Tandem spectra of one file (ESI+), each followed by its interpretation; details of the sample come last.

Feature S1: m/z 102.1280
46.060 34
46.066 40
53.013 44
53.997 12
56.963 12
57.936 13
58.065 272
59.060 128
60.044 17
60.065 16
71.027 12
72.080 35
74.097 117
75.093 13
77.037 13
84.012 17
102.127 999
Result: [M+H]+ of C6H15N; best candidate, uncertain: Triethylamine, CCN(CC)CC. Likely class: Organonitrogen compounds. A better scan would help confirm this. Observed at 10.6 min.
Assigned peaks: 102.127: C6H16N+ precursor | 74.097: C4H12N+ loss of C2H4 | 72.080: C4H10N+ loss of C2H6 | 58.065: C3H8N+ loss of C3H8 | 46.066: C2H8N+ loss of C4H8
Possible structures for C6H15N [M+H]+ (probability): Triethylamine, CCN(CC)CC 0.54 | hexylamine, CCCCCCN 0.09 | none of these 0.37

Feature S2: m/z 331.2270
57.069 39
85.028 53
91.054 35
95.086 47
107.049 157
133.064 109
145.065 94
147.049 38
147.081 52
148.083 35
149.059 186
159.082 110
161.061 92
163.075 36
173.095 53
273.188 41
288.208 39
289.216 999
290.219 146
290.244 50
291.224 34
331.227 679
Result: Ion C21H31O3+, likely [M+H]+ of C21H30O3; structure open. Observed at 10.4 min.
Assigned peaks: 331.227: C21H31O3+ precursor | 289.216: C19H29O2+ loss of C2H2O | 173.095: C12H13O+ | 149.059: C9H9O2+ | 147.081: C10H11O+ | 145.065: C10H9O+ | 133.064: C9H9O+ | 107.049: C7H7O+ | 95.086: C7H11+ | 85.028: C4H5O2+

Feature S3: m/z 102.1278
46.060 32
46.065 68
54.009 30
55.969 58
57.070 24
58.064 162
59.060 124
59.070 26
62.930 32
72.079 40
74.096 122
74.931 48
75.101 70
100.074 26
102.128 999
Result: Ion formula C6H16N+; adduct and structure open. A better scan would help confirm this. Observed at 10.7 min.

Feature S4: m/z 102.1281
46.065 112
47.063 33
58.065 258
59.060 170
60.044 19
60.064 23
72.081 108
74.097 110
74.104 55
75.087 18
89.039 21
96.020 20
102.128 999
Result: [M+H]+ of C6H15N; best candidate, uncertain: Triethylamine, CCN(CC)CC. Likely class: Organonitrogen compounds. A better scan would help confirm this. Observed at 10.9 min.
Assigned peaks: 102.128: C6H16N+ precursor | 74.097: C4H12N+ loss of C2H4 | 72.081: C4H10N+ loss of C2H6 | 58.065: C3H8N+ loss of C3H8 | 46.065: C2H8N+ loss of C4H8
Possible structures for C6H15N [M+H]+ (probability): Triethylamine, CCN(CC)CC 0.61 | none of these 0.39

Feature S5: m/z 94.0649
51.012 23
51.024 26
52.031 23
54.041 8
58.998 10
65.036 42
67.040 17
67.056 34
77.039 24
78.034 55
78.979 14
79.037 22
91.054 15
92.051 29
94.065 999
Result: Ion C6H8N+, likely [M+H]+ of C6H7N; structure open. Observed at 11.0 min.

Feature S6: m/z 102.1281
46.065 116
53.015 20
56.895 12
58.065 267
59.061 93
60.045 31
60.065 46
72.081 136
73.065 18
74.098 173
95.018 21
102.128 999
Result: [M+H]+ of C6H15N; best candidate, uncertain: Triethylamine, CCN(CC)CC. Likely class: Organonitrogen compounds. A better scan would help confirm this. Observed at 11.0 min.
Assigned peaks: 102.128: C6H16N+ precursor | 72.081: C4H10N+ loss of C2H6 | 58.065: C3H8N+ loss of C3H8 | 46.065: C2H8N+ loss of C4H8
Possible structures for C6H15N [M+H]+ (probability): Triethylamine, CCN(CC)CC 0.60 | none of these 0.40

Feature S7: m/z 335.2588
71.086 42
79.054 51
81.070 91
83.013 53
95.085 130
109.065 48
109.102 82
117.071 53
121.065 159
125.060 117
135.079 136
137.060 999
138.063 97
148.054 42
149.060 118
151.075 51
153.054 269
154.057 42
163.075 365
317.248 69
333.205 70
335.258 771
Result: Ion C21H35O3+, likely [M+H]+ of C21H34O3; structure open. Observed at 11.0 min.
Assigned peaks: 335.258: C21H35O3+ precursor | 317.248: C21H33O2+ loss of H2O | 163.075: C10H11O2+ | 153.054: C8H9O3+ | 151.075: C9H11O2+ | 149.060: C9H9O2+ | 137.060: C8H9O2+ | 135.079: C9H11O+ | 125.060: C7H9O2+ | 121.065: C8H9O+ | 109.065: C7H9O+ | 95.085: C7H11+ | 83.013: C4H3O2+ | 81.070: C6H9+ | 79.054: C6H7+ | 71.086: C5H11+

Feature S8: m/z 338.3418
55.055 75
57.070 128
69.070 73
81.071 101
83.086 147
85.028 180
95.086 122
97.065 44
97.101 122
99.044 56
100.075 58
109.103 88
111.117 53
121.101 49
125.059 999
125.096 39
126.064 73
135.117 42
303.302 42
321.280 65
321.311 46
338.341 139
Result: Ion formula C22H44NO+; adduct and structure open. Observed at 10.5 min.

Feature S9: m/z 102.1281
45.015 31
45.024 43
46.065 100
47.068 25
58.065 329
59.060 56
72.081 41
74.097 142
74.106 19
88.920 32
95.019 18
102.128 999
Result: Likely Triethylamine, CCN(CC)CC (C6H15N, [M+H]+). Likely class: Organonitrogen compounds. Observed at 10.5 min.
Assigned peaks: 102.128: C6H16N+ precursor | 74.097: C4H12N+ loss of C2H4 | 72.081: C4H10N+ loss of C2H6 | 58.065: C3H8N+ loss of C3H8 | 46.065: C2H8N+ loss of C4H8
Possible structures for C6H15N [M+H]+ (probability): Triethylamine, CCN(CC)CC 0.81 | none of these 0.19

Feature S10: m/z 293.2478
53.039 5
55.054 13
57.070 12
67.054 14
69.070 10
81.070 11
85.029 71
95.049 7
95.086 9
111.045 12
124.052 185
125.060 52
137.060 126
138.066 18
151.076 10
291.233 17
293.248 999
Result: Ion C19H33O2+, likely [M+H]+ of C19H32O2; structure open. Likely class: Pyrans. Observed at 10.9 min.
Assigned peaks: 293.248: C19H33O2+ precursor | 151.076: C9H11O2+ | 137.060: C8H9O2+ | 125.060: C7H9O2+ | 124.052: C7H8O2+• | 111.045: C6H7O2+ | 95.086: C7H11+ | 85.029: C4H5O2+ | 81.070: C6H9+ | 69.070: C5H9+ | 67.054: C5H7+ | 57.070: C4H9+ | 55.054: C4H7+

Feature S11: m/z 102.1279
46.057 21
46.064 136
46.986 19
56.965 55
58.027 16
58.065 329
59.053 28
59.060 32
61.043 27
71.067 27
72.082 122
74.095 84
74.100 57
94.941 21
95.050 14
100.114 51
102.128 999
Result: [M+H]+ of C6H15N; best candidate, uncertain: Triethylamine, CCN(CC)CC. Likely class: Organonitrogen compounds. A better scan would help confirm this. Observed at 10.7 min.
Assigned peaks: 102.128: C6H16N+ precursor | 72.082: C4H10N+ loss of C2H6 | 58.065: C3H8N+ loss of C3H8 | 46.064: C2H8N+ loss of C4H8
Possible structures for C6H15N [M+H]+ (probability): Triethylamine, CCN(CC)CC 0.54 | hexylamine, CCCCCCN 0.09 | none of these 0.37

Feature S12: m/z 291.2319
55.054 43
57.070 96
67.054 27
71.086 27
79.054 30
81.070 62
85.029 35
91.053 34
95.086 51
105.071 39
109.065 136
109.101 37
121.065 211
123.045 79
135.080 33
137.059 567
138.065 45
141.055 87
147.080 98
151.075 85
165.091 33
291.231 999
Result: Ion C19H31O2+, likely [M+H]+ of C19H30O2; structure open. Observed at 10.6 min.
Assigned peaks: 291.231: C19H31O2+ precursor | 165.091: C10H13O2+ | 151.075: C9H11O2+ | 147.080: C10H11O+ | 137.059: C8H9O2+ | 135.080: C9H11O+ | 123.045: C7H7O2+ | 121.065: C8H9O+ | 109.101: C8H13+ | 109.065: C7H9O+ | 95.086: C7H11+ | 91.053: C7H7+ | 85.029: C4H5O2+ | 81.070: C6H9+ | 79.054: C6H7+ | 71.086: C5H11+ | 67.054: C5H7+ | 57.070: C4H9+ | 55.054: C4H7+
Possible structures for C19H30O2 [M+H]+ (probability): 2-dodecyl-5-methylcyclohexa-2,5-diene-1,4-dione, CCCCCCCCCCCCC1=CC(=O)C(C)=CC1=O 0.26 | 1-(4-methoxyphenyl)dodecan-1-one, CCCCCCCCCCCC(=O)c1ccc(OC)cc1 0.15 | 1-(2-hydroxy-5-methylphenyl)dodecan-1-one, CCCCCCCCCCCC(=O)c1cc(C)ccc1O 0.09 | 1-(3-methoxyphenyl)dodecan-1-one, CCCCCCCCCCCC(=O)c1cccc(OC)c1 0.05 | none of these 0.45

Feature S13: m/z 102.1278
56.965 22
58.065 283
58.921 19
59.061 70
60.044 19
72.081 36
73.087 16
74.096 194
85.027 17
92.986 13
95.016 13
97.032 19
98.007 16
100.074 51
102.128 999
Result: [M+H]+ of C6H15N; best candidate, uncertain: Triethylamine, CCN(CC)CC. Likely class: Organonitrogen compounds. A better scan would help confirm this. Observed at 10.7 min.
Assigned peaks: 102.128: C6H16N+ precursor | 74.096: C4H12N+ loss of C2H4 | 72.081: C4H10N+ loss of C2H6 | 58.065: C3H8N+ loss of C3H8
Possible structures for C6H15N [M+H]+ (probability): Triethylamine, CCN(CC)CC 0.54 | hexylamine, CCCCCCN 0.09 | none of these 0.37

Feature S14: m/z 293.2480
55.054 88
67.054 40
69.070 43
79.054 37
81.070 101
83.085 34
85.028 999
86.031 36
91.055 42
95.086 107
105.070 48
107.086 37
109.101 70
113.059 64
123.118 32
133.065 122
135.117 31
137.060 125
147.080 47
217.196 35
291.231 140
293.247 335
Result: Ion C19H33O2+, likely [M+H]+ of C19H32O2; structure open. Observed at 10.9 min.
Assigned peaks: 293.247: C19H33O2+ precursor | 147.080: C10H11O+ | 137.060: C8H9O2+ | 133.065: C9H9O+ | 113.059: C6H9O2+ | 109.101: C8H13+ | 105.070: C8H9+ | 95.086: C7H11+ | 91.055: C7H7+ | 85.028: C4H5O2+ | 81.070: C6H9+ | 69.070: C5H9+ | 55.054: C4H7+

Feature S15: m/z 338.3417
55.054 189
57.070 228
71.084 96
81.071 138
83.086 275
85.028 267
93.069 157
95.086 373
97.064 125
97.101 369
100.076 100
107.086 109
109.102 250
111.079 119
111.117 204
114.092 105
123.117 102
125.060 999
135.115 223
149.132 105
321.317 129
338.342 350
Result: Ion formula C22H44NO+; adduct and structure open. Observed at 10.5 min.
Assigned peaks: 338.342: C22H44NO+ precursor | 321.317: C22H41O+ loss of NH3 | 149.132: C11H17+ | 123.117: C9H15+ | 114.092: C6H12NO+ | 111.117: C8H15+ | 111.079: C7H11O+ | 109.102: C8H13+ | 107.086: C8H11+ | 100.076: C5H10NO+ | 97.101: C7H13+ | 97.064: C6H9O+ | 95.086: C7H11+ | 93.069: C7H9+ | 83.086: C6H11+ | 81.071: C6H9+ | 57.070: C4H9+ | 55.054: C4H7+

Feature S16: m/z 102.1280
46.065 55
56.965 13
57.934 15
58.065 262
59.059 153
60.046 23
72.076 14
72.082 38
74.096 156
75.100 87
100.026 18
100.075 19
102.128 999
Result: [M+H]+ of C6H15N; best candidate, uncertain: Triethylamine, CCN(CC)CC. Likely class: Organonitrogen compounds. A better scan would help confirm this. Observed at 10.9 min.
Assigned peaks: 102.128: C6H16N+ precursor | 74.096: C4H12N+ loss of C2H4 | 72.082: C4H10N+ loss of C2H6 | 58.065: C3H8N+ loss of C3H8 | 46.065: C2H8N+ loss of C4H8
Possible structures for C6H15N [M+H]+ (probability): Triethylamine, CCN(CC)CC 0.62 | none of these 0.38

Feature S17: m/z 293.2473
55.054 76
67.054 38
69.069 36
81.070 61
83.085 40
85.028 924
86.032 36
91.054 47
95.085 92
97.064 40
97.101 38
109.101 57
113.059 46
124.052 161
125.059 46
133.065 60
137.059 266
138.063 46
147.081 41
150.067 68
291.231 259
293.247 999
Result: Ion C19H33O2+, likely [M+H]+ of C19H32O2; structure open. Observed at 10.9 min.
Assigned peaks: 293.247: C19H33O2+ precursor | 147.081: C10H11O+ | 137.059: C8H9O2+ | 133.065: C9H9O+ | 125.059: C7H9O2+ | 124.052: C7H8O2+• | 113.059: C6H9O2+ | 109.101: C8H13+ | 97.101: C7H13+ | 97.064: C6H9O+ | 95.085: C7H11+ | 91.054: C7H7+ | 85.028: C4H5O2+ | 83.085: C6H11+ | 81.070: C6H9+ | 67.054: C5H7+ | 55.054: C4H7+

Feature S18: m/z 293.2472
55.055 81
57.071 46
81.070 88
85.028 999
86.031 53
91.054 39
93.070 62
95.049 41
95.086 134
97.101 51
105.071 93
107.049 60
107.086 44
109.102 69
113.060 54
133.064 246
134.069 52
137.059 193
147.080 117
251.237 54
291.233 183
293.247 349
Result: Ion C19H33O2+, likely [M+H]+ of C19H32O2; structure open. Observed at 10.9 min.
Assigned peaks: 293.247: C19H33O2+ precursor | 251.237: C17H31O+ loss of C2H2O | 147.080: C10H11O+ | 137.059: C8H9O2+ | 133.064: C9H9O+ | 113.060: C6H9O2+ | 109.102: C8H13+ | 107.086: C8H11+ | 107.049: C7H7O+ | 105.071: C8H9+ | 97.101: C7H13+ | 95.086: C7H11+ | 95.049: C6H7O+ | 93.070: C7H9+ | 85.028: C4H5O2+ | 81.070: C6H9+ | 57.071: C4H9+ | 55.055: C4H7+

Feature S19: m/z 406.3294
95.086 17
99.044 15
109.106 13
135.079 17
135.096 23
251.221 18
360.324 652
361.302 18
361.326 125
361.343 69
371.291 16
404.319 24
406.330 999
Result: Best ion formula, uncertain: C25H44NO3+. A better scan would help confirm this. Observed at 11.0 min.

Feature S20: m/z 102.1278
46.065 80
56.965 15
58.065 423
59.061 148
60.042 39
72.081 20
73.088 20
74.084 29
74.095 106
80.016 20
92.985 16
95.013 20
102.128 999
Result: [M+H]+ of C6H15N; best candidate, uncertain: Triethylamine, CCN(CC)CC. Likely class: Organonitrogen compounds. A better scan would help confirm this. Observed at 10.6 min.
Assigned peaks: 102.128: C6H16N+ precursor | 74.095: C4H12N+ loss of C2H4 | 72.081: C4H10N+ loss of C2H6 | 58.065: C3H8N+ loss of C3H8 | 46.065: C2H8N+ loss of C4H8
Possible structures for C6H15N [M+H]+ (probability): Triethylamine, CCN(CC)CC 0.54 | hexylamine, CCCCCCN 0.09 | none of these 0.37

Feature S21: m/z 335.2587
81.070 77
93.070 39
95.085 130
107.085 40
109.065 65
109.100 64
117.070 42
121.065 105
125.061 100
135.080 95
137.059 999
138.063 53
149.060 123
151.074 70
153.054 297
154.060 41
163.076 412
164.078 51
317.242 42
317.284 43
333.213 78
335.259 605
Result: Ion C21H35O3+, likely [M+H]+ of C21H34O3; structure open. Observed at 10.9 min.
Assigned peaks: 335.259: C21H35O3+ precursor | 163.076: C10H11O2+ | 153.054: C8H9O3+ | 149.060: C9H9O2+ | 137.059: C8H9O2+ | 135.080: C9H11O+ | 121.065: C8H9O+ | 117.070: C9H9+ | 109.100: C8H13+ | 109.065: C7H9O+ | 95.085: C7H11+ | 81.070: C6H9+

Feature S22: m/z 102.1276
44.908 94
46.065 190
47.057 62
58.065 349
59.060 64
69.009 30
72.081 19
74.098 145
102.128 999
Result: [M+H]+ of C6H15N; best candidate, uncertain: Triethylamine, CCN(CC)CC. Likely class: Organonitrogen compounds. A better scan would help confirm this. Observed at 10.7 min.
Assigned peaks: 102.128: C6H16N+ precursor | 72.081: C4H10N+ loss of C2H6 | 58.065: C3H8N+ loss of C3H8 | 46.065: C2H8N+ loss of C4H8
Possible structures for C6H15N [M+H]+ (probability): Triethylamine, CCN(CC)CC 0.63 | none of these 0.37

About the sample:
Source: Dictyotales
Instrument: UHPLC-ESI-MS qTof
Preparation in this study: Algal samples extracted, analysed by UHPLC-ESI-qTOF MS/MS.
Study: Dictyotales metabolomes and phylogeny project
